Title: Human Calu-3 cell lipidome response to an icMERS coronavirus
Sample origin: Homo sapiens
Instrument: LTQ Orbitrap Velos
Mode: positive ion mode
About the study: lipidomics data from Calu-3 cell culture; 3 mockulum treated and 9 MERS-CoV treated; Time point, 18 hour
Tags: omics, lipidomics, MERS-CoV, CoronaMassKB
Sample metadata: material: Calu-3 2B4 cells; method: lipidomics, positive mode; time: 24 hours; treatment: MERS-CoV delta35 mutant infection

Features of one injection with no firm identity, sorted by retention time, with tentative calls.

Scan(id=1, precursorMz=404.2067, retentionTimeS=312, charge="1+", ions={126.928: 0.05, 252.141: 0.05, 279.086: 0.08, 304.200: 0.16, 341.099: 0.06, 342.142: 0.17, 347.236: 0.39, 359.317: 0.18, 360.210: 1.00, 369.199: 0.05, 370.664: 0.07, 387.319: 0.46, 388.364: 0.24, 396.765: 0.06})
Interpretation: Composition C22H30NO6+; not identified further. A better scan would help confirm this. Some main peaks are unassigned, so the spectrum may be mixed.

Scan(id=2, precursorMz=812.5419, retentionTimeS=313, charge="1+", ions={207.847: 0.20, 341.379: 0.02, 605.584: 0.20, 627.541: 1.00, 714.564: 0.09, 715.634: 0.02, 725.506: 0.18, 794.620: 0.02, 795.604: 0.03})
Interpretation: Tentative composition C44H79NO10P+.

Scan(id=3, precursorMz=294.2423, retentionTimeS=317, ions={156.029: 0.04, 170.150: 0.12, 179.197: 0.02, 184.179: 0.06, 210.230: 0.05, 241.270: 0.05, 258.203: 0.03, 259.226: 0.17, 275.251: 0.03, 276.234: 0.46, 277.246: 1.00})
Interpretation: Tentative composition C18H32NO2+. A better scan would help confirm this. Some main peaks are unassigned, so the spectrum may be mixed.

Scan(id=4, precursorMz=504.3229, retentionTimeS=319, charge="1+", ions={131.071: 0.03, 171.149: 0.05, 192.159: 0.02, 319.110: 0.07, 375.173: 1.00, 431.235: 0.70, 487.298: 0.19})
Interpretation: Assigned ions: 487.298 C29H44O4P+, 431.235 C25H36O4P+, 375.173 C21H28O4P+, 319.110 C17H20O4P+. Tentative composition C29H47NO4P+.
Chance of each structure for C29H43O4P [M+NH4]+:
- 0.47 CC(C)(C)c1cc2c(c(C(C)(C)C)c1)OP(=O)(O)Oc1c(cc(C(C)(C)C)cc1C(C)(C)C)C2
- 0.53 something else

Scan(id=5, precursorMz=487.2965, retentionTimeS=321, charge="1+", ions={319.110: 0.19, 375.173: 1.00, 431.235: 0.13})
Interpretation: Fragment formulas: 431.235 C25H36O4P+, 375.173 C21H28O4P+, 319.110 C17H20O4P+. Tentatively CC(C)(C)c1cc2c(c(C(C)(C)C)c1)OP(=O)(O)Oc1c(cc(C(C)(C)C)cc1C(C)(C)C)C2 (C29H43O4P, [M+H]+). Likely class: Organic phosphoric acids and derivatives.
Chance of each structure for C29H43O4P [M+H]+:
- 0.53 CC(C)(C)c1cc2c(c(C(C)(C)C)c1)OP(=O)(O)Oc1c(cc(C(C)(C)C)cc1C(C)(C)C)C2
- 0.04 CC(C)(C)c1ccc2c(C(C)(C)C)c1Cc1c(C(C)(C)C)ccc(c1C(C)(C)C)OP(=O)(O)O2
- 0.04 COP1(=O)Oc2c(cc(C(C)(C)C)cc2C(C)(C)C)-c2cc(C(C)(C)C)cc(C(C)(C)C)c2O1
- 0.04 CC(C)(C)c1cc2c(c(C(C)(C)C)c1)Cc1c(cc(C(C)(C)C)cc1C(C)(C)C)OP(=O)(O)O2
- 0.35 something else

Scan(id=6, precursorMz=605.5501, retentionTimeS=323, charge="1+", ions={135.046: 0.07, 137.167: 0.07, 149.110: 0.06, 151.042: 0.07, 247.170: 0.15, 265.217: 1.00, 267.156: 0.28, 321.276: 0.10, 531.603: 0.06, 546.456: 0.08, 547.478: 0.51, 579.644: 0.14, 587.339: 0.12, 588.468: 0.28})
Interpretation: Tentative composition C39H73O4+. A better scan would help confirm this.

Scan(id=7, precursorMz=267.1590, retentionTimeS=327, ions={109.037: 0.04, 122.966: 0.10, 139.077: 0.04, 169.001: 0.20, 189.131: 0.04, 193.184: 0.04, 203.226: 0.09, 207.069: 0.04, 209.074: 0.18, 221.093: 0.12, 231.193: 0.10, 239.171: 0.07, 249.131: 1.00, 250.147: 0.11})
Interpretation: Composition C15H23O4+; not identified further. A better scan would help confirm this. Some main peaks are unassigned, so the spectrum may be mixed.

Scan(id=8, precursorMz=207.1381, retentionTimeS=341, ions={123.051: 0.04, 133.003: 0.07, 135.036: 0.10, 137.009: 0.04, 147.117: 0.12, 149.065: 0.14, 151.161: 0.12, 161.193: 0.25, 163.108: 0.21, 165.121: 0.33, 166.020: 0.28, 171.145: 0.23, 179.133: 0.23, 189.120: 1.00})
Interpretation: Composition C13H19O2+; not identified further. A better scan would help confirm this. Some main peaks are unassigned, so the spectrum may be mixed.

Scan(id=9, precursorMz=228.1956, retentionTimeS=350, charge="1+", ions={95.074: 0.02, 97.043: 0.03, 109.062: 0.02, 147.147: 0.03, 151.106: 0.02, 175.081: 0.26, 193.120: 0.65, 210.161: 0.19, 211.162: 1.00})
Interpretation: Tentative composition C13H26NO2+. Some main peaks are unassigned, so the spectrum may be mixed.

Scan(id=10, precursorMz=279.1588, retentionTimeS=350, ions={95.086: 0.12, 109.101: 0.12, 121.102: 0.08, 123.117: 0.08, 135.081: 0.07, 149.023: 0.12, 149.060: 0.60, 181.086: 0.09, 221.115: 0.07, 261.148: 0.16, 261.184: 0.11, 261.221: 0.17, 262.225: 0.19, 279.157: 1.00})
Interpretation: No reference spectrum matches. No confident formula. Losses from the precursor: H2O to 261.148. Low-mass fragments fit 121.102 C9H13+, 109.101 C8H13+, 95.086 C7H11+.

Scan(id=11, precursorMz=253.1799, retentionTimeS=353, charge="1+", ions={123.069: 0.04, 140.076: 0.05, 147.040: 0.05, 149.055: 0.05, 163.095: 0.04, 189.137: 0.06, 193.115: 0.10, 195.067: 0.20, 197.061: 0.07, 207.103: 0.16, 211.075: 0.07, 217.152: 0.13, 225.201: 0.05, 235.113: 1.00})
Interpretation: Tentative composition C15H25O3+. A better scan would help confirm this. Some main peaks are unassigned, so the spectrum may be mixed.

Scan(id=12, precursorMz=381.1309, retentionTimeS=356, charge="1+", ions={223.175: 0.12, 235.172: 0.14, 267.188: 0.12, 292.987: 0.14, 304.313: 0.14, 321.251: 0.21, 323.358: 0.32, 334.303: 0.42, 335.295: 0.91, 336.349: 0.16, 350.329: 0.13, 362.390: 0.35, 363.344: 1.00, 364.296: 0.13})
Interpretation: Tentative composition C20H22NaO6+. A better scan would help confirm this. Some main peaks are unassigned, so the spectrum may be mixed.

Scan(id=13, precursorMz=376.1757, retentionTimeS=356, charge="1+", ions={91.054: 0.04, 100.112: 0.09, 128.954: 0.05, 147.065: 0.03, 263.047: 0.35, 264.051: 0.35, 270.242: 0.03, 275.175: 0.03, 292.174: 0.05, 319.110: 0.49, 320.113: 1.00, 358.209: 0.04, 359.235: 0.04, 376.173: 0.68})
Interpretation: Tentative composition C20H26NO6+. A better scan would help confirm this.

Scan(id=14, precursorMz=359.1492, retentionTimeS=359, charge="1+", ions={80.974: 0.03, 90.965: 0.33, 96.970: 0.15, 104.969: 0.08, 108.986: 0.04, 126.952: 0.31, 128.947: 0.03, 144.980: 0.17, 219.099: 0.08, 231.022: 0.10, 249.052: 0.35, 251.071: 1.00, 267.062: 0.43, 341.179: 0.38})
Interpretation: Tentative composition C20H23O6+. A better scan would help confirm this. Some main peaks are unassigned, so the spectrum may be mixed.

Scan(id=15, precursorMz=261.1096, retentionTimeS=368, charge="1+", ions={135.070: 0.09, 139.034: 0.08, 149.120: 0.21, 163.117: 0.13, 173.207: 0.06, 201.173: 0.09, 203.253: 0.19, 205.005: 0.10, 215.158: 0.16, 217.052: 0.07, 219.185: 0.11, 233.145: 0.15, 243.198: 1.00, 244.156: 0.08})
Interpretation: Composition C13H18NaO4+; not identified further. This ion alone may not settle the call. Some main peaks are unassigned, so the spectrum may be mixed.

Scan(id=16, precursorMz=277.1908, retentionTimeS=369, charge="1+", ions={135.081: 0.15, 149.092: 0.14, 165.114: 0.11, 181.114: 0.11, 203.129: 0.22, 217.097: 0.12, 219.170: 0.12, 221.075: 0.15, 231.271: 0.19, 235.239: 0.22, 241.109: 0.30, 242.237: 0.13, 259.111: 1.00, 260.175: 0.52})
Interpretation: Tentative composition C16H25N2O2+. A better scan would help confirm this. Some main peaks are unassigned, so the spectrum may be mixed.

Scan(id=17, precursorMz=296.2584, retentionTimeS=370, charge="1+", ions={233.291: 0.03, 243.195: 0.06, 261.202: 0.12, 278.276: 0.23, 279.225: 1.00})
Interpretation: Tentative composition C18H34NO2+. Some main peaks are unassigned, so the spectrum may be mixed.

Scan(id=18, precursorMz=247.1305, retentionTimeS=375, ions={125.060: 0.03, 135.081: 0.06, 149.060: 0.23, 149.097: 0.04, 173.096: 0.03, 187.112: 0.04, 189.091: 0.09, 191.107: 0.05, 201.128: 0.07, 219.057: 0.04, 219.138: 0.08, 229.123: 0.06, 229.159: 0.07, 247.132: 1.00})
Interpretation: Assigned ions: 219.138 C14H19O2+, 189.091 C12H13O2+, 149.060 C9H9O2+. Tentative composition C15H19O3+.

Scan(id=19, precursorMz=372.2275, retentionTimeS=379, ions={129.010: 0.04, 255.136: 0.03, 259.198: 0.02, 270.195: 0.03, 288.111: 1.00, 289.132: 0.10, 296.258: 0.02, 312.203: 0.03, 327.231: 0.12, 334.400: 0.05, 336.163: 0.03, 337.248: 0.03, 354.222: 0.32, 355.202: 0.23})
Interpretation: Tentative composition C21H30N3O3+. Some main peaks are unassigned, so the spectrum may be mixed.

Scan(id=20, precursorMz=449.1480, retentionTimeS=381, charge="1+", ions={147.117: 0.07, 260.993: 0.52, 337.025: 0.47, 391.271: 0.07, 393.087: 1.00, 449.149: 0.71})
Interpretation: Tentative composition C19H31O8P2+. A better scan would help confirm this.
Chance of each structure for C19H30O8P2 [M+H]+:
- 0.32 CC(C)(C)c1ccc(OP2(=O)OCC3(COP(=O)(O)OC3)CO2)c(C(C)(C)C)c1
- 0.68 something else

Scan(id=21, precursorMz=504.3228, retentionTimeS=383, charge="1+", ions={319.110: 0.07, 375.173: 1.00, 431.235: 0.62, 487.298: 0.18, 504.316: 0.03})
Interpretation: Assigned ions: 487.298 C29H44O4P+, 431.235 C25H36O4P+, 375.173 C21H28O4P+, 319.110 C17H20O4P+. Tentative composition C29H47NO4P+.
Chance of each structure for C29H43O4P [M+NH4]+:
- 0.47 CC(C)(C)c1cc2c(c(C(C)(C)C)c1)OP(=O)(O)Oc1c(cc(C(C)(C)C)cc1C(C)(C)C)C2
- 0.53 something else

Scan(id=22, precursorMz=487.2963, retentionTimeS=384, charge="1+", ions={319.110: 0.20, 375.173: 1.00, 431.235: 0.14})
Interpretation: Tentatively CC(C)(C)c1cc2c(c(C(C)(C)C)c1)OP(=O)(O)Oc1c(cc(C(C)(C)C)cc1C(C)(C)C)C2 (C29H43O4P, [M+H]+).
Chance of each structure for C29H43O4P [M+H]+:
- 0.54 CC(C)(C)c1cc2c(c(C(C)(C)C)c1)OP(=O)(O)Oc1c(cc(C(C)(C)C)cc1C(C)(C)C)C2
- 0.04 CC(C)(C)c1ccc2c(C(C)(C)C)c1Cc1c(C(C)(C)C)ccc(c1C(C)(C)C)OP(=O)(O)O2
- 0.04 COP1(=O)Oc2c(cc(C(C)(C)C)cc2C(C)(C)C)-c2cc(C(C)(C)C)cc(C(C)(C)C)c2O1
- 0.04 CC(C)(C)c1cc2c(c(C(C)(C)C)c1)Cc1c(cc(C(C)(C)C)cc1C(C)(C)C)OP(=O)(O)O2
- 0.34 something else

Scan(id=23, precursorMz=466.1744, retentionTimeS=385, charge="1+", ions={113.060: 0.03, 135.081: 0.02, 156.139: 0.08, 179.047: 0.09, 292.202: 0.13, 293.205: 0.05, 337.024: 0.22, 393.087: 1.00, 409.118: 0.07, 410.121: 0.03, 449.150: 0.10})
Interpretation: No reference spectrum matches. No confident formula. Low-mass fragments fit 156.139 C9H18NO+.

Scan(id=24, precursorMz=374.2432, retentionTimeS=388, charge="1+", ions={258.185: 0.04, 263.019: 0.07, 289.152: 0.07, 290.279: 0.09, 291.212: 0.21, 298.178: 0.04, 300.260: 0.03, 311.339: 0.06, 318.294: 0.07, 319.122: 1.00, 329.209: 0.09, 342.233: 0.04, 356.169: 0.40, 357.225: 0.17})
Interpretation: Tentative composition C21H32N3O3+. This ion alone may not settle the call. Some main peaks are unassigned, so the spectrum may be mixed.

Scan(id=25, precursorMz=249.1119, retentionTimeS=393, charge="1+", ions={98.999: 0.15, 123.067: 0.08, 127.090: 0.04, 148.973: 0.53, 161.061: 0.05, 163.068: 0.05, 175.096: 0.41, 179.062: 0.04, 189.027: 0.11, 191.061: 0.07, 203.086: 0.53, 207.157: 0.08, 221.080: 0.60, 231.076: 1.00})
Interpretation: Composition C14H17O4+; not identified further. A better scan would help confirm this. Some main peaks are unassigned, so the spectrum may be mixed.

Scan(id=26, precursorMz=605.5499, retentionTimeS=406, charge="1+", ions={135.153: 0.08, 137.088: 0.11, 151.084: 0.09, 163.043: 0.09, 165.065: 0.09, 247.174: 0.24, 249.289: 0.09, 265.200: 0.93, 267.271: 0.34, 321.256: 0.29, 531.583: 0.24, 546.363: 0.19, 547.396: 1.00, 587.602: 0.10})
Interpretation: Composition C39H73O4+; not identified further. A better scan would help confirm this. Some main peaks are unassigned, so the spectrum may be mixed.

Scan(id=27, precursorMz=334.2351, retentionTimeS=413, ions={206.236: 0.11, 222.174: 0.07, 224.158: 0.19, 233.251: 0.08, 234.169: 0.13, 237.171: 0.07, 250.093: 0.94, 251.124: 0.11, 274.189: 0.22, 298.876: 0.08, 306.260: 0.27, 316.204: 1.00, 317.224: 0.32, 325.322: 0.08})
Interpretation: Composition C18H33NNaO3+; not identified further. This ion alone may not settle the call. Some main peaks are unassigned, so the spectrum may be mixed.

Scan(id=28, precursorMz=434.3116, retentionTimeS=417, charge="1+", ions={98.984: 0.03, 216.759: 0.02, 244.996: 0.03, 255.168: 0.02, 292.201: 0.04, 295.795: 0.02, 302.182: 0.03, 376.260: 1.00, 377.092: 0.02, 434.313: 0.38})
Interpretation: C23H40N5O3+; most likely C23H39N5O3 as [M+H]+. No structure assigned. A better scan would help confirm this.

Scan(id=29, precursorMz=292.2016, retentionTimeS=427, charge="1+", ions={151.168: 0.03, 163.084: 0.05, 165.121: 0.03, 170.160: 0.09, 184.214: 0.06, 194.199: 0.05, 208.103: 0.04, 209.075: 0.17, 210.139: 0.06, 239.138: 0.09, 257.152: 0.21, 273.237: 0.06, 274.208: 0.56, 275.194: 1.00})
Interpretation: Tentative composition C16H26N3O2+. A better scan would help confirm this. Some main peaks are unassigned, so the spectrum may be mixed.
